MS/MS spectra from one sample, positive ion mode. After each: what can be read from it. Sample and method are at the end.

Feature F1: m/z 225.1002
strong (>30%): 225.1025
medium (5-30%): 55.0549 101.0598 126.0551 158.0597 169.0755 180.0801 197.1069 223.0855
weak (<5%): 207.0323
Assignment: Mass differences fit CO to 197.1069, CH3NO to 180.0801. Assigned ions: 180.0801 C13H10N+, 158.0597 C10H8NO+, 55.0549 C4H7+. Tentative composition C14H13N2O+. RT = 3.6 min

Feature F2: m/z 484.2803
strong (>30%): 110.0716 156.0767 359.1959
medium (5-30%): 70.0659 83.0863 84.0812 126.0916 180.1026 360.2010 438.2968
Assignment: Small ions: 156.0767 C6H10N3O2+, 126.0916 C7H12NO+, 110.0716 C5H8N3+, 84.0812 C5H10N+, 70.0659 C4H8N+. Possible markers: 110.0716 (histidine immonium), 70.0659 (proline immonium). Tentative formulas, best first: C27H38N3O5+, score 0.26. RT = 3.6 min

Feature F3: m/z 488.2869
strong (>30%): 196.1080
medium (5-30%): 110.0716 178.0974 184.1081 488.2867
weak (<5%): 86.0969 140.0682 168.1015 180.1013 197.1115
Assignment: Small ions: 110.0716 C5H8N3+. Tentative formulas, best first: C25H38N5O5+, score 0.11. RT = 3.7 min

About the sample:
Organism or sample type: Rattus norvegicus
Mass spectrometer: Q Exactive
Treatment: control diet
Method: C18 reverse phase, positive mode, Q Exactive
Strain: Sprague Dawley
Time: time point 1
Latitude and longitude as deposited: 42.06 N, 87.67 W
Material: feces
Extract: methanol-water methanol-water (1:1)
Data set: ONR Primary - Stool and Plasma
